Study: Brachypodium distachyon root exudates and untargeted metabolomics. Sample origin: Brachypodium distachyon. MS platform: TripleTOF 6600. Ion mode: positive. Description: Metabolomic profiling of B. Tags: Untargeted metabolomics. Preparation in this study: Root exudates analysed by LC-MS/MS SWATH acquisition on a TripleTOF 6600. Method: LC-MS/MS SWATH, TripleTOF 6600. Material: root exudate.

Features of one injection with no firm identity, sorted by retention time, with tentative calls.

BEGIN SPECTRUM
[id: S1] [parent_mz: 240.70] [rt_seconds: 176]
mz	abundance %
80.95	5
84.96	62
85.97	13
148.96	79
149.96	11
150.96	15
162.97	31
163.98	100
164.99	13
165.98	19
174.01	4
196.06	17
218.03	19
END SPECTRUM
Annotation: Reads as inorganic or metal-containing ion.

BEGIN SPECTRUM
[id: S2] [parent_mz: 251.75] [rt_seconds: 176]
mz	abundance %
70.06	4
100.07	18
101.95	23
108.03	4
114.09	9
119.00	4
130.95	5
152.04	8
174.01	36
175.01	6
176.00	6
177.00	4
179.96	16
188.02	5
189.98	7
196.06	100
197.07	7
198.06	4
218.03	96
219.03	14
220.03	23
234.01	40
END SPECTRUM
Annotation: Reads as inorganic or metal-containing ion. A better scan would help confirm this.

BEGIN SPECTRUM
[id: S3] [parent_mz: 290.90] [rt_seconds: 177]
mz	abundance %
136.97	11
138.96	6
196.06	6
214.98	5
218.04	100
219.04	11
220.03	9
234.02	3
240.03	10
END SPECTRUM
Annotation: Reads as inorganic or metal-containing ion. A better scan would help confirm this.

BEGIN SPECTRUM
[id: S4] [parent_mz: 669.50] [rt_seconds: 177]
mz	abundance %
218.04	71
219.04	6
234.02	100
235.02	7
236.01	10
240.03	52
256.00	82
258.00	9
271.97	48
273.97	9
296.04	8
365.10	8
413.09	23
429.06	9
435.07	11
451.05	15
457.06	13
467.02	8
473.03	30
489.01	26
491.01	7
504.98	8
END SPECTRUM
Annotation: Reads as inorganic or metal-containing ion. A better scan would help confirm this.

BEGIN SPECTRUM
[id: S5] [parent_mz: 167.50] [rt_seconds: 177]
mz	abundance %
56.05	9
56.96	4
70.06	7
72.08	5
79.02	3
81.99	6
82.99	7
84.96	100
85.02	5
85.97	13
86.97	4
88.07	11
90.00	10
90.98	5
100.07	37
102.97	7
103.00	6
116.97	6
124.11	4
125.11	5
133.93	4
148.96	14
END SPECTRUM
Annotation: Reads as inorganic or metal-containing ion. A better scan would help confirm this.

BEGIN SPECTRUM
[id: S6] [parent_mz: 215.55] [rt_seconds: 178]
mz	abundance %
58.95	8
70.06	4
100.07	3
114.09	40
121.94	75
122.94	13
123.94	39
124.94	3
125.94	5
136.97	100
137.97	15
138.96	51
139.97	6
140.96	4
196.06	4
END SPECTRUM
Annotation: Reads as inorganic or metal-containing ion.

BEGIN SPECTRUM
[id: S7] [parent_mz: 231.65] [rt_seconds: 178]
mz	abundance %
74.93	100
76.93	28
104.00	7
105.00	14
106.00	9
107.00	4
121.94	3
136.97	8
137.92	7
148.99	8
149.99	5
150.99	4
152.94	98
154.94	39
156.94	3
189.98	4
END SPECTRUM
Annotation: Reads as inorganic or metal-containing ion.

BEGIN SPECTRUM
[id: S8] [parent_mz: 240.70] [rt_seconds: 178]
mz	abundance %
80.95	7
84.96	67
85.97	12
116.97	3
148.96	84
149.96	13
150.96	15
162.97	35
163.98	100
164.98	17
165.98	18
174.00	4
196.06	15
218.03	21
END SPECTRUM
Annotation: Reads as inorganic or metal-containing ion.

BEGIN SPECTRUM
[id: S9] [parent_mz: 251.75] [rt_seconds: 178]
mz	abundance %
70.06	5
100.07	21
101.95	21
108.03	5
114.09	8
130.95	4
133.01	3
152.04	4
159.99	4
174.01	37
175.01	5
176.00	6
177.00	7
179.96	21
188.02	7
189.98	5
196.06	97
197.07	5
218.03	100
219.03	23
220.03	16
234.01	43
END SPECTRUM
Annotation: Reads as inorganic or metal-containing ion. A better scan would help confirm this.

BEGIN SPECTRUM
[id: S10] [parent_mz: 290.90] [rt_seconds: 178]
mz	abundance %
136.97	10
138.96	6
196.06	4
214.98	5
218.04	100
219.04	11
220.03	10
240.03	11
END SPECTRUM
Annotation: Reads as inorganic or metal-containing ion. A better scan would help confirm this.

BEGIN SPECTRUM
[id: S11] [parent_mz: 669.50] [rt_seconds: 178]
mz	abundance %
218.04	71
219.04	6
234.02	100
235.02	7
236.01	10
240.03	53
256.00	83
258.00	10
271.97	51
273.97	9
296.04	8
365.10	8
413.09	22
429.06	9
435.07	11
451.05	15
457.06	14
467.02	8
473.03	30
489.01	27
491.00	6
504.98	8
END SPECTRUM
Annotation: Reads as inorganic or metal-containing ion. A better scan would help confirm this.

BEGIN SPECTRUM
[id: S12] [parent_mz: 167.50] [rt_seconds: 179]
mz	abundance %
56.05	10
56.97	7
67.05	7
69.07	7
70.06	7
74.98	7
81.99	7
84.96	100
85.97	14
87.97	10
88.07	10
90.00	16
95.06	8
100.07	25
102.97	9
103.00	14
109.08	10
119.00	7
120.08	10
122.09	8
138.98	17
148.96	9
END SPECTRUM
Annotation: Reads as inorganic or metal-containing ion. A better scan would help confirm this.

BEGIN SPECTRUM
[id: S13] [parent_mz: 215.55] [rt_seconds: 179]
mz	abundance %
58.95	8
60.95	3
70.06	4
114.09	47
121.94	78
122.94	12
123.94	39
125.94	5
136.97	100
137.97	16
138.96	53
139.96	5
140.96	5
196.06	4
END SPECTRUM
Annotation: Reads as inorganic or metal-containing ion.

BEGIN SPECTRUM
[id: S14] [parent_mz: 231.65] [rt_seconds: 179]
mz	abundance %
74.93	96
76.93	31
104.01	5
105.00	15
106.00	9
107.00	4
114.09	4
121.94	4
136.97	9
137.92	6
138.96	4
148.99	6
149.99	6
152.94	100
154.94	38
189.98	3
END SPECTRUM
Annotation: Reads as inorganic or metal-containing ion.

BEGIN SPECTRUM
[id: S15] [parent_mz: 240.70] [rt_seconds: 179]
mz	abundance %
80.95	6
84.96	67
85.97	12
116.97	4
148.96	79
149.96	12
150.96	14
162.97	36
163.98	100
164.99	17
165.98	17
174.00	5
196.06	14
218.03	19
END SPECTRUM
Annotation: Reads as inorganic or metal-containing ion.
